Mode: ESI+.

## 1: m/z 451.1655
57.0708; 159 "C4H9+" | 59.0613; 312 | 83.0499; 550 "C5H7O+" | 117.0105; 366 | 135.0206; 100 "C4H8O3P+" | 147.0211; 151 "C5H8O3P+" | 165.0312; 480 "C5H10O4P+" | 175.0155; 814 "C6H8O4P+" | 180.0809; 82 | 181.0260; 103 "C5H10O5P+" | 190.0657; 81 | 207.0921; 427 | 227.0467; 129 "C10H12O4P+" | 231.0787; 103 "C10H16O4P+" | 235.0985; 221 "C13H15O4+" | 275.0678; 201 | 313.1202; 88 "C15H22O5P+" | 321.0296; 122 "C11H15O7P2+" | 331.1307; 972 | 332.1348; 84 | 339.0404; 108 "C11H17O8P2+" | 377.0912; 341 "C15H23O7P2+ loss of C4H10O" | 387.1926; 171 | 395.1027; 967 "C15H25O8P2+ loss of C4H8" | 396.1065; 94 | 433.1549; 213 "C19H31O7P2+ loss of H2O" | 434.2206; 91 | 451.1650; 1000 "C19H33O8P2+ (precursor)"
Call: Best ion formula, uncertain: C19H33O8P2+. RT 1.8 min.

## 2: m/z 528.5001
55.0552; 45 "C4H7+" | 57.0708; 885 "C4H9+" | 59.0613; 485 | 70.0661; 73 | 71.0864; 1000 "C5H11+" | 83.0501; 72 "C5H7O+" | 85.1019; 805 "C6H13+" | 88.1129; 128 | 91.9289; 73 | 91.9344; 64 | 99.1177; 70 "C7H15+" | 101.0605; 456 "C5H9O2+" | 111.0446; 418 "C6H7O2+" | 112.1130; 122 | 112.8961; 41 | 113.1328; 136 "C8H17+" | 127.1486; 46 "C9H19+" | 129.0551; 572 "C6H9O3+" | 147.0655; 333 "C6H11O4+" | 311.2590; 503 | 329.2698; 208 "C19H37O4+" | 358.2748; 47 | 487.3520; 230 | 511.4744; 334 "C32H63O4+ loss of NH3" | 512.4774; 58
Call: Likely formula C32H62O4 ([M+NH4]+, ion C32H66NO4+). Class: Fatty Acyls. RT 1.8 min.
Possible structures for C32H62O4 [M+NH4]+ (probability): 0.16 bis(11-methyldodecyl) hexanedioate, CC(C)CCCCCCCCCCOC(=O)CCCCC(=O)OCCCCCCCCCCC(C)C; 0.12 ditridecyl hexanedioate, CCCCCCCCCCCCCOC(=O)CCCCC(=O)OCCCCCCCCCCCCC; 0.72 not listed

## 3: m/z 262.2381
57.0707; 29 "C4H9+" | 70.0659; 79 "C4H8N+" | 71.0864; 24 "C5H11+" | 88.0764; 168 "C4H10NO+" | 99.0811; 22 "C6H11O+" | 102.0919; 101 "C5H12NO+" | 157.1014; 21 | 200.2013; 518 "C12H26NO+ loss of C2H6O2" | 201.2050; 42 | 244.2266; 29 "C14H30NO2+ loss of H2O" | 262.2379; 1000 "C14H32NO3+ (precursor)"
Call: Tentatively 2-[2-(2-hydroxyethoxy)ethyl-octylamino]ethanol, CCCCCCCCN(CCO)CCOCCO (C14H31NO3, [M+H]+). Class: Organonitrogen compounds. RT 1.8 min.
Possible structures for C14H31NO3 [M+H]+ (probability): 0.70 2-[2-(2-hydroxyethoxy)ethyl-octylamino]ethanol, CCCCCCCCN(CCO)CCOCCO; 0.30 not listed

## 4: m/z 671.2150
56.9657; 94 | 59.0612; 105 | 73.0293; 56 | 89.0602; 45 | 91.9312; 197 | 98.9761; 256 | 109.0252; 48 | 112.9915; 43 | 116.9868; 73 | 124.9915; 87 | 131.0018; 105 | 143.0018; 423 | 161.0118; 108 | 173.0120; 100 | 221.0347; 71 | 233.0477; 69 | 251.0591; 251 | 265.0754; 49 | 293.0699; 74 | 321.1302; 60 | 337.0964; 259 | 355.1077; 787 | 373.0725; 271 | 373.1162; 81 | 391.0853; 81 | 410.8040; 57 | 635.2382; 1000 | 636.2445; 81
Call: Precursor loses HCl to 635.2382. Fragments with one fitting formula: 73.0293 C3H5O2+, 59.0612 C2H7N2+. RT 1.8 min.

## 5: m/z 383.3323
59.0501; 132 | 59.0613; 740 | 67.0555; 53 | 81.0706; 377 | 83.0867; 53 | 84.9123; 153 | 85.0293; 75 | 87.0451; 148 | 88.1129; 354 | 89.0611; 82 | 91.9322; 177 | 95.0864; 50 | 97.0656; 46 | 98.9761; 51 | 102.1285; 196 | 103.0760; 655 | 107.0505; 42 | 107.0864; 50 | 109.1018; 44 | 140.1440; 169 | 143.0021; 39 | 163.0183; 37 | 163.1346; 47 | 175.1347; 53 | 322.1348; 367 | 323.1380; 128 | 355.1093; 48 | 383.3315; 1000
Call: Best ion formula, uncertain: C27H43O+. This spectrum alone may not be enough to confirm it. Some main peaks are unassigned, so the spectrum may be mixed. RT 1.8 min.

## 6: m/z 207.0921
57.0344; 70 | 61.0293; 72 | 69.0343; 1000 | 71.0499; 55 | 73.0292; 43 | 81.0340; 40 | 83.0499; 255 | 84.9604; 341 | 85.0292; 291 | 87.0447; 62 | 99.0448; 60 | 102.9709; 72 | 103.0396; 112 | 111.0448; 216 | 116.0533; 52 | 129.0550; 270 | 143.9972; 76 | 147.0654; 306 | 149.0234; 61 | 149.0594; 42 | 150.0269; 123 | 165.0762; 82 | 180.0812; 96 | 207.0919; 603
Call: Best ion formula, uncertain: C14H11N2+. This spectrum alone may not be enough to confirm it. Some main peaks are unassigned, so the spectrum may be mixed. RT 1.8 min.

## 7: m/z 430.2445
59.0613; 240 | 81.0707; 152 "C6H9+" | 84.0815; 124 "C5H10N+ tetrahydropyridinium (piperidine type)" | 86.0972; 74 "C5H12N+" | 88.1128; 97 "C5H14N+" | 99.0447; 142 "C5H7O2+" | 102.0919; 144 "C5H12NO+" | 107.0861; 65 "C8H11+" | 115.0394; 179 "C5H7O3+" | 117.0702; 51 "C9H9+" | 119.0860; 418 "C9H11+" | 123.1172; 285 "C9H15+" | 132.1024; 70 "C6H14NO2+" | 135.0807; 134 "C9H11O+" | 159.0654; 343 "C7H11O4+" | 216.1233; 1000 "C10H18NO4+" | 217.1277; 45 | 242.1382; 41 "C12H20NO4+" | 395.0545; 43 | 430.2440; 660 "C21H36NO8+ (precursor)"
Call: Likely COC(=O)CCC(=O)OCCN1C(C)(C)CC(OC(=O)CCC(=O)OC)CC1(C)C (C21H35NO8, [M+H]+). RT 1.8 min.
Possible structures for C21H35NO8 [M+H]+ (probability): 0.74 COC(=O)CCC(=O)OCCN1C(C)(C)CC(OC(=O)CCC(=O)OC)CC1(C)C; 0.26 not listed

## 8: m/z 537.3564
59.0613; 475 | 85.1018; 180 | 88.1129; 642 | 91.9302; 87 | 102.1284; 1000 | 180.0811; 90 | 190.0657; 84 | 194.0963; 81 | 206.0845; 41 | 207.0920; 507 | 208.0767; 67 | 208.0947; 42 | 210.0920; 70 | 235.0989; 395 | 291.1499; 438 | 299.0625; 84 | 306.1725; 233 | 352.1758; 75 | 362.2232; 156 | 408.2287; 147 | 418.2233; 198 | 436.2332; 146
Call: Ion formula C29H54KO6+; adduct and structure open. This ion alone may not settle the call. Some main peaks are unassigned, so the spectrum may be mixed. RT 1.8 min.

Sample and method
Source: Homo sapiens
Acquired on: Q-Exactive
Preparation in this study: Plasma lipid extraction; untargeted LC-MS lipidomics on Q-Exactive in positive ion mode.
Clinical group: early-stage lung cancer
Material: plasma
Method: positive mode LC-MS, Q-Exactive
Title: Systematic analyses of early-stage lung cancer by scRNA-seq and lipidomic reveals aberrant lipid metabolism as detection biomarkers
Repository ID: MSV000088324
